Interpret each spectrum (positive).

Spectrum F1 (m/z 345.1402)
(345.1399, 100)[precursor] (327.1248, 6) (300.1472, 5) (207.0459, 17) (206.0362, 6) (205.0642, 6) (204.0619, 47)[C11H10NO3+ loss of C7H11NO2] (186.1655, 7) (185.1611, 10) (162.0891, 5)[C10H12NO+ loss of C8H9NO4] (148.0401, 5) (146.0564, 7) (136.0742, 5)[C8H10NO+] (132.0941, 6) (130.0602, 5) (120.0805, 5)[C8H10N+] (86.0947, 19)[C5H12N+]
Annotation: Best ion formula, uncertain: C18H21N2O5+. This scan alone may not settle the call. Retention time: 3.1 min.

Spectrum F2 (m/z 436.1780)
(363.1073, 14) (362.1043, 100)[C18H20NO5S+ loss of C4H10O] (344.0935, 23) (323.0910, 9)[C16H19O5S+ loss of C6H11NO] (302.0829, 24)[C16H16NO3S+ loss of C6H14O3] (298.1039, 8)[C17H16NO4+ loss of C5H14O2S] (256.0572, 11)[C14H10NO4+ loss of C8H20O2S] (201.0551, 13)[C9H13O3S+] (182.0554, 17) (181.0537, 84) (180.0456, 70)[C9H10NOS+] (165.0524, 82)[C9H9O3+] (152.0511, 32)[C8H10NS+] (150.0892, 25)[C9H12NO+] (149.0809, 15) (148.0706, 8) (147.0660, 21) (120.0784, 9)[C8H10N+]
Annotation: Best ion formula, uncertain: C22H30NO6S+. Retention time: 3.2 min.

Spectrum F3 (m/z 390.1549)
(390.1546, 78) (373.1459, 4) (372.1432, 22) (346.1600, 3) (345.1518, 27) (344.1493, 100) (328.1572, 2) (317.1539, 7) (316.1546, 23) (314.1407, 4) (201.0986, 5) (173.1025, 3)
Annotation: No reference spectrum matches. Formula candidates: C15H29NNaO7S+ (score 0.40, explains 92%). Neutral losses: H2O to 372.1432, CH2O2 to 344.1493, C2H2O3 to 316.1546. Retention time: 3.3 min.

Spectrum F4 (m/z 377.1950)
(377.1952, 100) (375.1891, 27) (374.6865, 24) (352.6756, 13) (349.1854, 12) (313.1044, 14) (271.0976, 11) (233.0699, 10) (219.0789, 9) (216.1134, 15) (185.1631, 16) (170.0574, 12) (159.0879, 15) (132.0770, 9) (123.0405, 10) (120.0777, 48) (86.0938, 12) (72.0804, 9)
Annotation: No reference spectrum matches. No confident formula. Low-mass fragments fit 72.0804 C4H10N+. Retention time: 3.4 min.

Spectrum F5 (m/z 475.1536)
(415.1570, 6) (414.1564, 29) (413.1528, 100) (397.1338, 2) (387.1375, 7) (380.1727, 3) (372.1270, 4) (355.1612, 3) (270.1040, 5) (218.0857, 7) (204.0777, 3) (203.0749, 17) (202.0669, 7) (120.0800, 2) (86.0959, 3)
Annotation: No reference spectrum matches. Formula candidates: C19H27N2O12+ (score 0.11, explains 94%). Retention time: 3.4 min.

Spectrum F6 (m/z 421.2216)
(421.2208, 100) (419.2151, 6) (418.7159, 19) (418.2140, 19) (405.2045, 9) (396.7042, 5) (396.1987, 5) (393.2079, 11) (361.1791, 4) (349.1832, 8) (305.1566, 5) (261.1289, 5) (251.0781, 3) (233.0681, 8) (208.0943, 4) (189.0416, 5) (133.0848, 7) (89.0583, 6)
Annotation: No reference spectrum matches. No confident formula. Low-mass fragments fit 89.0583 C4H9O2+. Retention time: 3.5 min.

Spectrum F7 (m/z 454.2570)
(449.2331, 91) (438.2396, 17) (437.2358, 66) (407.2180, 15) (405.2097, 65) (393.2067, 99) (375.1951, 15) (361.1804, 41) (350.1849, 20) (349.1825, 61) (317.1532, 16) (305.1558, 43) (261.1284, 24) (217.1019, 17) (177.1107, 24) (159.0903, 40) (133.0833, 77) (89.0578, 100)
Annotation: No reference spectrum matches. No confident formula. Low-mass fragments fit 89.0578 C4H9O2+. Retention time: 3.6 min.

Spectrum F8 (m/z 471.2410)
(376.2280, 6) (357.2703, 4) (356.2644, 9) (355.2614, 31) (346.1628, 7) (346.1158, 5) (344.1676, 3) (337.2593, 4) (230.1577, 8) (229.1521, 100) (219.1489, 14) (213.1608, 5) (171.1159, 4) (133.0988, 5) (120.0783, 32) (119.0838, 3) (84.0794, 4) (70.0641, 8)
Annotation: Best ion formula, uncertain: C24H39O7S+. This scan alone may not settle the call. Some main peaks are unassigned, so the spectrum may be mixed. Retention time: 3.7 min.

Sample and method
Source: Homo sapiens
MS platform: maXis
Preparation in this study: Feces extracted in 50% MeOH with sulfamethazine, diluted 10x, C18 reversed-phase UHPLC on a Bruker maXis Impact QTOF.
Method: C18 RP-UHPLC, Bruker maXis Impact
Material: feces
Clinical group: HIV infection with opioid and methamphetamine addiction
Extract: 50% methanol
Treatment: no buffer
Data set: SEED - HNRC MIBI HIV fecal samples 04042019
